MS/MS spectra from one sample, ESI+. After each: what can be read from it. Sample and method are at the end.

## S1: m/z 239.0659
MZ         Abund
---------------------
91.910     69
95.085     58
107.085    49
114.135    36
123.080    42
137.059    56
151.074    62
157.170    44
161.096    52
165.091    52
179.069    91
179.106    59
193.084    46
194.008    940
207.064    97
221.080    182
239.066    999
C11H15N2S2+; most likely C11H14N2S2 as [M+H]+. No structure assigned. RT = 296 s.
Peak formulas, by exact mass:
- 95.085: C7H11+
- 107.085: C8H11+
- 194.008: C9H8NS2+
- 239.066: precursor

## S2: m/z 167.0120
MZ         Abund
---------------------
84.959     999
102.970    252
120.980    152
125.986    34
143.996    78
Reads as inorganic or metal-containing ion. RT = 297 s

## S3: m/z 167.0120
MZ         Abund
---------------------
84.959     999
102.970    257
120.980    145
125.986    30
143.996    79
Reads as inorganic or metal-containing ion. RT = 307 s

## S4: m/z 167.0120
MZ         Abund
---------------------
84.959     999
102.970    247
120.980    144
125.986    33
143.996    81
Reads as inorganic or metal-containing ion. RT = 313 s

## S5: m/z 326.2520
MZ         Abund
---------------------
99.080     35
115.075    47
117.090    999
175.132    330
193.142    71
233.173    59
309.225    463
Tentatively PPG (5), CC(O)COC(C)COC(C)COC(C)COC(C)CO or a related isomer (C15H32O6, [M+NH4]+). Likely class: Organooxygen compounds. RT = 322 s.
Candidates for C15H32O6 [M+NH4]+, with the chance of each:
- PPG (5), CC(O)COC(C)COC(C)COC(C)COC(C)CO, p=33%
- OCCCOCCCOCCCOCCCOCCCO, p=22%
- CC(O)COCC(C)OCC(C)OCC(C)OCC(C)O (in silico), p=6%
- CC(O)COC(C)COCC(C)OCC(C)OCC(C)O, p=4%
- CC(O)COCC(C)OC(C)COCC(C)OC(C)CO, p=3%
- something else, p=32%
Peak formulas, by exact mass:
- 115.075: C6H11O2+
- 117.090: C6H13O2+
- 175.132: C9H19O3+
- 193.142: C9H21O4+
- 233.173: C12H25O4+
- 309.225: C15H33O6+

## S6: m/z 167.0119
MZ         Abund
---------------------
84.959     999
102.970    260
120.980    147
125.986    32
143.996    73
Reads as inorganic or metal-containing ion. RT = 323 s

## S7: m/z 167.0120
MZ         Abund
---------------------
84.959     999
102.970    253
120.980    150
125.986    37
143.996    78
Reads as inorganic or metal-containing ion. RT = 329 s

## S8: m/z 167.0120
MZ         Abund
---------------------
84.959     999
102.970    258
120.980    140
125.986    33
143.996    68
Reads as inorganic or metal-containing ion. RT = 334 s

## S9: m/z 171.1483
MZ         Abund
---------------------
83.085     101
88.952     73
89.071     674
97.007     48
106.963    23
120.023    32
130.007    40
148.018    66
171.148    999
C9H19N2O+; most likely C9H18N2O as [M+H]+. No structure assigned. This scan alone may not settle the call. RT = 335 s.
Peak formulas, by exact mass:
- 83.085: C6H11+
- 89.071: C3H9N2O+
- 171.148: precursor

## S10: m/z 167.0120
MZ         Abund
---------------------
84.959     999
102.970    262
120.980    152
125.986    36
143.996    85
Reads as inorganic or metal-containing ion. RT = 340 s

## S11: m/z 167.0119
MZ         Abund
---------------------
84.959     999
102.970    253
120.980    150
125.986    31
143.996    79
Reads as inorganic or metal-containing ion. RT = 350 s

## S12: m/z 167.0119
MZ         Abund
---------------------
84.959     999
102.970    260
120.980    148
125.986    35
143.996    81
Reads as inorganic or metal-containing ion. RT = 355 s

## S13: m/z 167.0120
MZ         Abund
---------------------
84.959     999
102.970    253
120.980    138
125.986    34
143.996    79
Reads as inorganic or metal-containing ion. RT = 361 s

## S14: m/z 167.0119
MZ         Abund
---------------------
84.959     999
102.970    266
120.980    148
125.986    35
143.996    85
Reads as inorganic or metal-containing ion. RT = 371 s

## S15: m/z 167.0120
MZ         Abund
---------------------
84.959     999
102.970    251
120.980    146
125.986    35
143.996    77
Reads as inorganic or metal-containing ion. RT = 376 s

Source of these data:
Source given for the study: environmental samples
Mass spectrometer: Q Exactive
Material: soil dissolved organic matter
Setting: Amazon rain-forest soil
Extract: solid phase extraction (PPL), methanol
Method: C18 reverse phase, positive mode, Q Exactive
Project: Soil DOM
Accession: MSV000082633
